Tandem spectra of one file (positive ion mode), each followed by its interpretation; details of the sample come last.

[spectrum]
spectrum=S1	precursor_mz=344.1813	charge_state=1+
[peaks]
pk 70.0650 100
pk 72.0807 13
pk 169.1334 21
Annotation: Peaks explained: 169.1334 C9H17N2O+, 72.0807 C4H10N+, 70.0650 C4H8N+. [M+H]+ of C15H25N3O6; probably Pro-Val-Glu, CC(C)C(NC(=O)C1CCCN1)C(=O)NC(CCC(=O)O)C(=O)O or a near isomer. Estimated probability 0.73. tR 7.3 min. Collision energy 50.
Structure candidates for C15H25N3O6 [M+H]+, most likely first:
  Pro-Val-Glu, CC(C)C(NC(=O)C1CCCN1)C(=O)NC(CCC(=O)O)C(=O)O 0.73
  other 0.27

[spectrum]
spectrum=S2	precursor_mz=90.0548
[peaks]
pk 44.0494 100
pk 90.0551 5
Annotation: Precursor loses CH2O2 to 44.0494. Likely formula C3H7NO2 ([M+H]+, ion C3H8NO2+). Estimated probability 0.85. tR 7.3 min. Collision energy 50.
Structure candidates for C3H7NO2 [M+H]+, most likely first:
  Sarcosine, CNCC(=O)O 0.37
  other 0.63

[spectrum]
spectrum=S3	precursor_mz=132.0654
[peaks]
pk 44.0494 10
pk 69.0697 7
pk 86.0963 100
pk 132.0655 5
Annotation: The ion is C5H10NO3+. Much of the strong signal is not assigned to this ion. The spectrum may be mixed. tR 7.3 min. Collision energy 50.

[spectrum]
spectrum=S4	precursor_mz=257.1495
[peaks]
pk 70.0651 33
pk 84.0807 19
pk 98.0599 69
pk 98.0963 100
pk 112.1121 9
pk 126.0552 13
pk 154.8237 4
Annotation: Likely formula C12H20N2O4 ([M+H]+, ion C12H21N2O4+). Likely class: Carboxylic acids and derivatives. Estimated probability 0.76. tR 7.3 min. Collision energy 50.
Structure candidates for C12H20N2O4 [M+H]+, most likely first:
  CCC(C)C(NC(=O)CN1CCCC1=O)C(=O)O 0.10
  CC(C)CC(NC(=O)C1CCCN1C=O)C(=O)O (in silico) 0.06
  CCC(C)C(NC(=O)C1CCCN1C=O)C(=O)O (in silico) 0.05
  CC(C)CC(NC(=O)CN1CCCC1=O)C(=O)O 0.03
  other 0.76

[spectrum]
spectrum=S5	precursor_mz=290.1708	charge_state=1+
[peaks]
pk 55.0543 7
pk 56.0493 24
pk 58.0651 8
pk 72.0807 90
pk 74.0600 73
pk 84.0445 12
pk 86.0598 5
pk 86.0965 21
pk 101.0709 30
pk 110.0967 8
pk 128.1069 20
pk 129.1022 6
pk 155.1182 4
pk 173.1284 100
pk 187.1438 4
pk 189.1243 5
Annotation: Tentatively Thr-Val-Ala, CC(NC(=O)C(NC(=O)C(N)C(C)O)C(C)C)C(=O)O or a related isomer (C12H23N3O5, [M+H]+). Estimated probability 0.61. tR 7.3 min. Collision energy 50.
Structure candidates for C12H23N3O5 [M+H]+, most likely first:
  Thr-Val-Ala, CC(NC(=O)C(NC(=O)C(N)C(C)O)C(C)C)C(=O)O 0.61
  other 0.39

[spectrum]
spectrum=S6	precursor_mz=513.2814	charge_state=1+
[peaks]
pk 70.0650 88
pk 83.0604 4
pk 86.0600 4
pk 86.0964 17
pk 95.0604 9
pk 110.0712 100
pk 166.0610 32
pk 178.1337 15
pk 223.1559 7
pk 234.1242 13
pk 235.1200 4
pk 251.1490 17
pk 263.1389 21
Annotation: Tentatively Angiotensin I/II (5-8), CCC(C)C(N)C(=O)NC(Cc1cnc[nH]1)C(=O)N1CCCC1C(=O)NC(Cc1ccccc1)C(=O)O or a related isomer (C26H36N6O5, [M+H]+). Likely class: Polypeptides. Estimated probability 0.55. tR 7.3 min. Collision energy 50.
Structure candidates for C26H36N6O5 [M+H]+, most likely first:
  Angiotensin I/II (5-8), CCC(C)C(N)C(=O)NC(Cc1cnc[nH]1)C(=O)N1CCCC1C(=O)NC(Cc1ccccc1)C(=O)O 0.55
  CC(C)CC(N)C(=O)NC(Cc1cnc[nH]1)C(=O)N1CCCC1C(=O)NC(Cc1ccccc1)C(=O)O (in silico) 0.05
  other 0.40

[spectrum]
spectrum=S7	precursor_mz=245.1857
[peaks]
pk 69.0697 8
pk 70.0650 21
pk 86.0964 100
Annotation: Main product ions: 86.0964 C5H12N+, 70.0650 C4H8N+, 69.0697 C5H9+. Tentatively H-Leu-Ile-OH, CCC(C)C(NC(=O)C(N)CC(C)C)C(=O)O or a related isomer (C12H24N2O3, [M+H]+). Likely class: Carboxylic acids and derivatives. Estimated probability 0.57. tR 7.3 min. Collision energy 50.

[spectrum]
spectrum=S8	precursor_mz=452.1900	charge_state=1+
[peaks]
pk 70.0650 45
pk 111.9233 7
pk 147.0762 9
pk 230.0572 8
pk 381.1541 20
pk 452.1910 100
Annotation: Likely formula C18H31N5O6 ([M+K]+, ion C18H31KN5O6+). Likely class: Polypeptides. Another ion of the same compound would help confirm this. Estimated probability 0.87. tR 7.3 min. Collision energy 50.

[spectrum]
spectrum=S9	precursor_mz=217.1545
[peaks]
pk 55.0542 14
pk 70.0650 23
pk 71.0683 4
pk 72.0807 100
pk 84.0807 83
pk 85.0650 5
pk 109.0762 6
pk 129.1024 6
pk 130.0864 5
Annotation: Likely formula C10H20N2O3 ([M+H]+, ion C10H21N2O3+). Estimated probability 0.86. tR 7.3 min. Collision energy 50.
Structure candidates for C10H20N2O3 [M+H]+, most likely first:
  Valylvaline, CC(C)C(N)C(=O)NC(C(=O)O)C(C)C 0.12
  other 0.88

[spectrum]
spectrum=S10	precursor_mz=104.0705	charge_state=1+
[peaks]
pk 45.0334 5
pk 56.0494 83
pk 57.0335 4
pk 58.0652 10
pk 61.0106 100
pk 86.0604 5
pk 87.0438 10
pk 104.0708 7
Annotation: Fragments: 87.0438 C4H7O2+, 58.0652 C3H8N+, 56.0494 C3H6N+. Likely formula C4H9NO2 ([M+H]+, ion C4H10NO2+). Much of the strong signal is not assigned to this ion. tR 7.3 min. Collision energy 50.

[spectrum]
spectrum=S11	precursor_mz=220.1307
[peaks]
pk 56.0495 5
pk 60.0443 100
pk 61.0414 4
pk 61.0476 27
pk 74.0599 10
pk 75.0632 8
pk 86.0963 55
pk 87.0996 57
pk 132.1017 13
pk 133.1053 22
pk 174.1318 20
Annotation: Fragments with one fitting formula: 132.1017 C6H14NO2+, 86.0963 C5H12N+, 60.0443 C2H6NO+. Often a marker: 86.0963 (leucine or isoleucine immonium); isomers are possible. No formula scored well. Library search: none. The spectrum may be mixed. tR 7.3 min. Collision energy 50.

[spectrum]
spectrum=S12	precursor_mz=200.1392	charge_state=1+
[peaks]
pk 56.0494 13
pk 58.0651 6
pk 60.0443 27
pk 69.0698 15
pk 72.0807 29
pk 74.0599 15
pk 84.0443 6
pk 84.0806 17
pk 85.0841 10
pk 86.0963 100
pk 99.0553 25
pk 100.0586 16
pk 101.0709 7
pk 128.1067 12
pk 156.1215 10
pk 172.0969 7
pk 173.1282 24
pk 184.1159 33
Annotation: Precursor loses HCN to 173.1282. Tentative composition C9H18N3O2+. Likely class: Carboxylic acids and derivatives. Estimated probability 0.85. tR 7.3 min. Collision energy 50.

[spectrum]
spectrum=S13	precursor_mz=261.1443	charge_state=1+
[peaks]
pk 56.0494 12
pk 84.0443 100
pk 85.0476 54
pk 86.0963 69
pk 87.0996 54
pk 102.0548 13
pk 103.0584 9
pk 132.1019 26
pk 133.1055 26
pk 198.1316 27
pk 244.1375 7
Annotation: Precursor loses C5H7NO3 to 132.1019. Fragment formulas: 132.1019 C6H14NO2+, 102.0548 C4H8NO2+, 86.0963 C5H12N+, 84.0443 C4H6NO+. [M+H]+ of C11H20N2O5; probably gamma-Glutamylleucine, CC(C)CC(NC(=O)CCC(N)C(=O)O)C(=O)O or a near isomer. Likely class: Carboxylic acids and derivatives. Estimated probability 0.77. tR 7.4 min. Collision energy 50.
Structure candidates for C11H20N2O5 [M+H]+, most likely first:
  gamma-Glutamylleucine, CC(C)CC(NC(=O)CCC(N)C(=O)O)C(=O)O 0.17
  Glu-Leu, CC(C)CC(NC(=O)C(N)CCC(=O)O)C(=O)O 0.04
  gamma-Glu-Ile, CCC(C)C(NC(=O)CCC(N)C(=O)O)C(=O)O 0.04
  other 0.75

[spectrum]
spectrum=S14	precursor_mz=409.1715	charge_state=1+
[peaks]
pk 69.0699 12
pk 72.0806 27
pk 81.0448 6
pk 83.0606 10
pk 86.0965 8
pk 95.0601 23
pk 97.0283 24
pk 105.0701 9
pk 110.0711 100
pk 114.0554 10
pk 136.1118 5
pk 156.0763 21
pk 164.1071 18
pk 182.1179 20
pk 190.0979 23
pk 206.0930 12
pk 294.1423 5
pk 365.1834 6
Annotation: Precursor loses C8H13NO5 to 206.0930. Tentative formulas, best first: C18H25N4O7+ (score 0.53, explains 83%). Top candidate: [M+H]+ of C18H24N4O7. If C18H25N4O7+: main product ions: 110.0711 C5H8N3+, 97.0283 C5H5O2+, 72.0806 C4H10N+. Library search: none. tR 7.4 min. Collision energy 50.

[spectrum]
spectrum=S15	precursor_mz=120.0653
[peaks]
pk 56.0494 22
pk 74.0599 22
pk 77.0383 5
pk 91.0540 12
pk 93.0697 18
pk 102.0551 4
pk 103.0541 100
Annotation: Main product ions: 74.0599 C3H8NO+, 56.0494 C3H6N+. The ion is C4H10NO3+. The spectrum may be mixed. tR 7.4 min. Collision energy 50.

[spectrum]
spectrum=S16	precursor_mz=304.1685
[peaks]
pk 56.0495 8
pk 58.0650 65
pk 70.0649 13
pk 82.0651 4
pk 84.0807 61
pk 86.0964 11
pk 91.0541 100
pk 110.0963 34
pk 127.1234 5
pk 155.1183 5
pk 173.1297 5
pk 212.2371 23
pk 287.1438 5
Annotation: Tentative composition C13H24N3O5+. What was isolated is the M+2 isotope of that ion. Estimated probability 0.52. tR 7.4 min. Collision energy 50.

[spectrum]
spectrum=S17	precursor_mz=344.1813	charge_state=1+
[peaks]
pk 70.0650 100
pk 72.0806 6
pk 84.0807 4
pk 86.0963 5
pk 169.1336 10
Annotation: Fragments: 169.1336 C9H17N2O+, 86.0963 C5H12N+, 84.0807 C5H10N+, 72.0806 C4H10N+, 70.0650 C4H8N+. [M+H]+ of C15H25N3O6; probably Pro-Val-Glu, CC(C)C(NC(=O)C1CCCN1)C(=O)NC(CCC(=O)O)C(=O)O or a near isomer. Estimated probability 0.73. tR 7.4 min. Collision energy 50.
Structure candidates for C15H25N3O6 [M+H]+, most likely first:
  Pro-Val-Glu, CC(C)C(NC(=O)C1CCCN1)C(=O)NC(CCC(=O)O)C(=O)O 0.73
  other 0.27

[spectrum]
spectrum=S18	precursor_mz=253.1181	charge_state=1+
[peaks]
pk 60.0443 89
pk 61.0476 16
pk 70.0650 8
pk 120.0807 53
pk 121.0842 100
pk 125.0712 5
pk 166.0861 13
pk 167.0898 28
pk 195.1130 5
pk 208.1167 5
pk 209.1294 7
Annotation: Main product ions: 120.0807 C8H10N+, 60.0443 C2H6NO+. The ion is C12H17N2O4+. Likely class: Carboxylic acids and derivatives. Estimated probability 1.00. tR 7.4 min. Collision energy 50.

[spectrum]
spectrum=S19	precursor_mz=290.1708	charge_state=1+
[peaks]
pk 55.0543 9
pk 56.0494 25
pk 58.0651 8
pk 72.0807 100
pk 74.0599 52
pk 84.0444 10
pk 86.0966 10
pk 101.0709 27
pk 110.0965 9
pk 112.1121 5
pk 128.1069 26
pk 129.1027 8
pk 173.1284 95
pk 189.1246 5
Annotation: Tentatively Thr-Val-Ala, CC(NC(=O)C(NC(=O)C(N)C(C)O)C(C)C)C(=O)O or a related isomer (C12H23N3O5, [M+H]+). Estimated probability 0.61. tR 7.4 min. Collision energy 50.
Structure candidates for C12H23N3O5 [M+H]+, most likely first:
  Thr-Val-Ala, CC(NC(=O)C(NC(=O)C(N)C(C)O)C(C)C)C(=O)O 0.61
  other 0.39

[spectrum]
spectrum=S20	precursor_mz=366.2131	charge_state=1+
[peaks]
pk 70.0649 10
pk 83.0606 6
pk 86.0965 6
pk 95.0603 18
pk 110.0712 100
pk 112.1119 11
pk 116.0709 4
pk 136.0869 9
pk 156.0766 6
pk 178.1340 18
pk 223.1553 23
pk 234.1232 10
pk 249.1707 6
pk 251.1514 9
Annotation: Tentatively CCC(C)C(N)C(=O)NC(Cc1cnc[nH]1)C(=O)N1CCCC1C(=O)O or a related isomer (C17H27N5O4, [M+H]+). Estimated probability 0.52. tR 7.4 min. Collision energy 50.
Structure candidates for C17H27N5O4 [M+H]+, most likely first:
  CCC(C)C(N)C(=O)NC(Cc1cnc[nH]1)C(=O)N1CCCC1C(=O)O 0.10
  CCC(C)C(NC(=O)C(N)Cc1cnc[nH]1)C(=O)N1CCCC1C(=O)O 0.07
  other 0.83

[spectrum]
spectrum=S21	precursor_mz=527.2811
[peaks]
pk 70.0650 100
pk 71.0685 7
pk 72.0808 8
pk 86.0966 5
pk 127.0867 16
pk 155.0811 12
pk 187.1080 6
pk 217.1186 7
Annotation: Peaks explained: 127.0867 C6H11N2O+, 70.0650 C4H8N+. Tentative composition C23H39N6O8+. Likely class: Polypeptides. Estimated probability 0.70. tR 7.4 min. Collision energy 50.

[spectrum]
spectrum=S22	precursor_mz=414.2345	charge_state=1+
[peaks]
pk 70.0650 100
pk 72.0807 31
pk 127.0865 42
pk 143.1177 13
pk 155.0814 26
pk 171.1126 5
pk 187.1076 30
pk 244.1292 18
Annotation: Fragments: 127.0865 C6H11N2O+, 72.0807 C4H10N+, 70.0650 C4H8N+. Tentatively CC(N)C(=O)NC(C(=O)NCC(=O)N1CCCC1C(=O)NC(C)C(=O)O)C(C)C or a related isomer (C18H31N5O6, [M+H]+). Likely class: Polypeptides. Estimated probability 0.51. tR 7.4 min. Collision energy 50.
Structure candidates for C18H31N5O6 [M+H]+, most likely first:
  CC(N)C(=O)NC(C(=O)NCC(=O)N1CCCC1C(=O)NC(C)C(=O)O)C(C)C 0.39
  CC(NC(=O)C1CCCN1C(=O)CNC(=O)C(C)NC(=O)C(N)C(C)C)C(=O)O (in silico) 0.03
  other 0.58

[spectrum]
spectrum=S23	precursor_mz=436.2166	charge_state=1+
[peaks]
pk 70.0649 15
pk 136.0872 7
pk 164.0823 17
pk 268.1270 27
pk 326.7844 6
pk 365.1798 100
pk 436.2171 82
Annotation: Tentative composition C18H31N5NaO6+. Estimated probability 0.73. tR 7.4 min. Collision energy 50.

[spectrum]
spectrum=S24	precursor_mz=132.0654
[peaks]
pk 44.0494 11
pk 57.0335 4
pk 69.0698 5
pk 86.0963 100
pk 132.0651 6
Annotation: Fragment formulas: 57.0335 C3H5O+, 44.0494 C2H6N+. The ion is C5H10NO3+. Much of the strong signal is not assigned to this ion. The spectrum may be mixed. tR 7.4 min. Collision energy 50.

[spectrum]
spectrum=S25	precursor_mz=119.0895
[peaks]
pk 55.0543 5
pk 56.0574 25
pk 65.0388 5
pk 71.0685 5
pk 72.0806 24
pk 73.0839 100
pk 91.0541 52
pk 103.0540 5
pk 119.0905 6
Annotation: Precursor loses CH2O2 to 73.0839. No formula scored well. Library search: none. tR 7.4 min. Collision energy 50.

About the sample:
Organism: Escherichia coli
Acquired on: Thermo Orbitrap Exploris 240
Time: 0 h
Strain: clinical isolate
Material: culture supernatant
Dose: 4x MIC
Title: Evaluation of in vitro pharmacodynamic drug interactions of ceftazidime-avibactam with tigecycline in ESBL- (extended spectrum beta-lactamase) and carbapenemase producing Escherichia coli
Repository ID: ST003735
